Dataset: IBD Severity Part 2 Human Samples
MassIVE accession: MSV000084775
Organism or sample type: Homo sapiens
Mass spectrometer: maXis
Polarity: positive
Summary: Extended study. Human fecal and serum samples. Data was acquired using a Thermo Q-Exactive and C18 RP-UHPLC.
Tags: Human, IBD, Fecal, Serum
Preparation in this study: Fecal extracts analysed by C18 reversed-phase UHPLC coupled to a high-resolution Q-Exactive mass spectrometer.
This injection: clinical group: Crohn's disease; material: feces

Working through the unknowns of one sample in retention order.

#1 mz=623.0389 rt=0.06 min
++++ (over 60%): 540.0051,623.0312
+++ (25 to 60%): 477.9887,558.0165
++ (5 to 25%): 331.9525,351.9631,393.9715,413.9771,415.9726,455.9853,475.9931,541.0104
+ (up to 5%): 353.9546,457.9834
Likely inorganic or metal-containing ion. A better scan would help confirm this.

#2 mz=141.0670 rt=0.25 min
++++ (over 60%): 81.0443 [C4H5N2+ (C2H4O2 lost)]
++ (5 to 25%): 68.0499 [C4H6N+ (C2H3NO2 lost)],82.0520,95.0598 [C5H7N2+ (CH2O2 lost)]
+ (up to 5%): 78.0415
Tentatively imidazole propionate, O=C(O)CCc1c[nH]cn1 (C6H8N2O2, [M+H]+).
Possible structures for C6H8N2O2 [M+H]+ (probability): imidazole propionate, O=C(O)CCc1c[nH]cn1: 70% | not listed: 30%

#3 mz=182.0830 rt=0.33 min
++++ (over 60%): 91.0538 [C7H7+ (C2H5NO3 lost)]
+++ (25 to 60%): 95.0485 [C6H7O+ (C3H5NO2 lost)],107.0483 [C7H7O+ (C2H5NO2 lost)]
++ (5 to 25%): 65.0377 [C5H5+],77.0382 [C6H5+],92.0570,105.0455,119.0481 [C8H7O+ (CH5NO2 lost)],123.0433 [C7H7O2+ (C2H5NO lost)],136.0754 [C8H10NO+ (CH2O2 lost)]
+ (up to 5%): 94.0415,108.0516
Tentatively Tyrosine, NC(Cc1ccc(O)cc1)C(=O)O (C9H11NO3, [M+H]+).
Possible structures for C9H11NO3 [M+H]+ (probability): Tyrosine, NC(Cc1ccc(O)cc1)C(=O)O: 63% | not listed: 37%

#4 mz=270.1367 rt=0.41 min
++++ (over 60%): 121.0644 [C8H9O+]
+++ (25 to 60%): 152.0560 [C4H10NO5+]
++ (5 to 25%): 77.0381 [C6H5+],91.0532 [C7H7+],93.0696 [C7H9+],103.0531 [C8H7+],110.0343,110.0713,119.0487 [C8H7O+],122.0666,132.0657 [C5H10NO3+],135.0288 [C4H7O5+],136.0749 [C8H10NO+],153.0403
+ (up to 5%): 84.0802 [C5H10N+],92.0580,126.0553,137.0487,252.1209 [C13H18NO4+ (H2O lost)]
Likely formula C13H19NO5 ([M+H]+, ion C13H20NO5+). A better scan would help confirm this.

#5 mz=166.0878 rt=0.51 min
++++ (over 60%): 103.0538 [C8H7+ (CH5NO2 lost)]
+++ (25 to 60%): 77.0383 [C6H5+ (C3H7NO2 lost)],120.0804 [C8H10N+ (CH2O2 lost)]
++ (5 to 25%): 79.0538 [C6H7+ (C3H5NO2 lost)],91.0537 [C7H7+ (C2H5NO2 lost)],95.0489 [C6H7O+ (C3H5NO lost)],104.0569,105.0443
+ (up to 5%): 93.0692 [C7H9+ (C2H3NO2 lost)],102.0462,118.0648 [C8H8N+ (CH4O2 lost)],119.0725
Tentatively Phenylalanine, NC(Cc1ccccc1)C(=O)O (C9H11NO2, [M+H]+).
Possible structures for C9H11NO2 [M+H]+ (probability): Phenylalanine, NC(Cc1ccccc1)C(=O)O: 68% | not listed: 32%

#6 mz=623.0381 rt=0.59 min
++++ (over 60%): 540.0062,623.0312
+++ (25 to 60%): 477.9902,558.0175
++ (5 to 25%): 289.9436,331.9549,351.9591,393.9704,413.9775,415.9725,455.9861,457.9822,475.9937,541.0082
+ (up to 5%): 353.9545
Likely inorganic or metal-containing ion. A better scan would help confirm this.

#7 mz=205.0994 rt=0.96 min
++++ (over 60%): 118.0648 [C8H8N+ (C3H5NO2 lost)]
+++ (25 to 60%): 91.0539 [C7H7+],115.0538 [C9H7+ (C2H6N2O2 lost)],117.0572,132.0803 [C9H10N+ (C2H3NO2 lost)],142.0648 [C10H8N+ (CH5NO2 lost)],143.0723,146.0596 [C9H8NO+ (C2H5NO lost)]
++ (5 to 25%): 116.0592,119.0679,130.0646 [C9H8N+ (C2H5NO2 lost)],144.0793 [C10H10N+ (CH3NO2 lost)],159.0913 [C10H11N2+ (CH2O2 lost)],170.0595 [C11H8NO+ (H2O + NH3 lost)]
+ (up to 5%): 131.0699
Tentatively Tryptophan, NC(Cc1c[nH]c2ccccc12)C(=O)O (C11H12N2O2, [M+H]+).
Possible structures for C11H12N2O2 [M+H]+ (probability): Tryptophan, NC(Cc1c[nH]c2ccccc12)C(=O)O: 51% | not listed: 49%

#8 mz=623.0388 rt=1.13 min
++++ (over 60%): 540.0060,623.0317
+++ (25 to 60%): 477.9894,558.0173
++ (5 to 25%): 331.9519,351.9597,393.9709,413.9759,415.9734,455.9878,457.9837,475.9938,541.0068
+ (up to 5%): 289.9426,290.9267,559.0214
Likely inorganic or metal-containing ion. A better scan would help confirm this.
